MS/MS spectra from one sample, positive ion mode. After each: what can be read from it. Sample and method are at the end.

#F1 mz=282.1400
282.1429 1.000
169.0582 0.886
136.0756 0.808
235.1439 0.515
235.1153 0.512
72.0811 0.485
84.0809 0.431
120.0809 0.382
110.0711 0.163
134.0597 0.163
Low-mass fragments fit 110.0711 C5H8N3+, 72.0811 C4H10N+. Possible markers: 110.0711 (histidine immonium). Observed at 0.6 min.

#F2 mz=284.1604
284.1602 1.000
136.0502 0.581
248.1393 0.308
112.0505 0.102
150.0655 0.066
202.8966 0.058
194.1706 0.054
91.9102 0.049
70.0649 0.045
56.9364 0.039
Best ion formula, uncertain: C13H22N3O4+. A better scan would help confirm this. Estimated probability 0.88. Observed at 2.1 min.
Peak assignments: 70.0649: C4H8N+ | 112.0505: C4H6N3O+ | 136.0502: C6H6N3O+ | 150.0655: C7H8N3O+ | 248.1393: C13H18N3O2+ (2 H2O lost) | 284.1602: C13H22N3O4+ (precursor)

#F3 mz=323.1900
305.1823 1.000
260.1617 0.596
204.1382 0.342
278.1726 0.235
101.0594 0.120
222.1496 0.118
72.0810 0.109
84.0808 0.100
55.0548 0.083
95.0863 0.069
Low-mass fragments fit 95.0863 C7H11+, 84.0808 C5H10N+, 72.0810 C4H10N+, 55.0548 C4H7+. Observed at 3.0 min.

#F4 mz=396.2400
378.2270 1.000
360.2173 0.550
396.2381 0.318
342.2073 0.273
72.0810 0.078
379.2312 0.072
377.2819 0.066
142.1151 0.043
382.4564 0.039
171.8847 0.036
Ion C21H34NO6+, likely [M+H]+ of C21H33NO6; structure open. Estimated probability 0.82. Observed at 3.5 min.
Peak assignments: 72.0810: C4H10N+ | 342.2073: C21H28NO3+ (3 H2O lost) | 360.2173: C21H30NO4+ (2 H2O lost) | 378.2270: C21H32NO5+ (H2O lost) | 396.2381: C21H34NO6+ (precursor)

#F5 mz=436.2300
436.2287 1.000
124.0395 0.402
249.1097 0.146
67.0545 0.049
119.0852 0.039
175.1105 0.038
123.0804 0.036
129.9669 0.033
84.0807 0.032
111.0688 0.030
Low-mass fragments fit 124.0395 C6H6NO2+, 123.0804 C8H11O+, 119.0852 C9H11+, 84.0807 C5H10N+, 67.0545 C5H7+. Observed at 4.1 min.

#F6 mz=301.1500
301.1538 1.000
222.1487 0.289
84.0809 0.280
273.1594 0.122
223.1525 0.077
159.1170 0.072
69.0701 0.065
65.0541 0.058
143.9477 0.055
Low-mass fragments fit 84.0809 C5H10N+, 69.0701 C5H9+. Possible markers: 84.0809 (lysine or pipecolate immonium). Observed at 4.1 min.

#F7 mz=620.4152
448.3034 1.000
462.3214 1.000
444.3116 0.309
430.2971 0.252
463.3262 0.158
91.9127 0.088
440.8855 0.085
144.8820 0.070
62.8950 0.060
Formula candidates: C35H58NO8+ 0.64. Assuming C35H58NO8+: main product ions: 462.3214 C27H44NO5+, 444.3116 C27H42NO4+, 430.2971 C26H40NO4+. Observed at 5.1 min.

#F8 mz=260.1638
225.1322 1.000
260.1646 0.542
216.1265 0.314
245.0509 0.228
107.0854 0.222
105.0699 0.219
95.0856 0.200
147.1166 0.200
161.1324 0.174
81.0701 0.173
Best ion formula, uncertain: C16H22NO2+. Estimated probability 0.52. Observed at 5.7 min.
Peak assignments: 81.0701: C6H9+ | 95.0856: C7H11+ | 105.0699: C8H9+ | 107.0854: C8H11+ | 147.1166: C11H15+ | 161.1324: C12H17+ (C4H5NO2 lost) | 260.1646: C16H22NO2+ (precursor)

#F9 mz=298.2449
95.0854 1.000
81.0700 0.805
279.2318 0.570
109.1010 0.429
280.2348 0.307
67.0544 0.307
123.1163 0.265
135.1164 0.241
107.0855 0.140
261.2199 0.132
Best ion formula, uncertain: C18H33O3+. The selected precursor is its M+1 isotope peak. Estimated probability 0.83. Observed at 6.2 min.

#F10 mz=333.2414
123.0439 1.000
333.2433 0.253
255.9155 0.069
A weak lead: FA 18:2;O methyl ester, C19H34O3, [M+Na]+. This ion alone may not settle the call. Estimated probability 0.59. Observed at 6.3 min.
Peak assignments: 123.0439: C7H7O2+ | 333.2433: C19H34NaO3+ (precursor)

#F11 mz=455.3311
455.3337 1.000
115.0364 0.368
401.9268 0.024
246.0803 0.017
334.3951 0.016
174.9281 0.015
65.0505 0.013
Best ion formula, uncertain: C24H48NaO6+. A better scan would help confirm this. Estimated probability 0.90. Observed at 7.0 min.
Peak assignments: 115.0364: C3H8NaO3+ | 455.3337: C24H48NaO6+ (precursor)

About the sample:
Sample origin: Mus musculus
MS platform: Q Exactive
Sample metadata: treatment: BBS (control); sleep: sleep deprivation; latitude and longitude as deposited: 42.06 N, 87.67 W; extract: methanol-water (1:1); time: post stress; material: stool; method: C18 reverse phase, positive mode, Q Exactive; strain: C57BL/6N
Study: ONR Primary - Stool
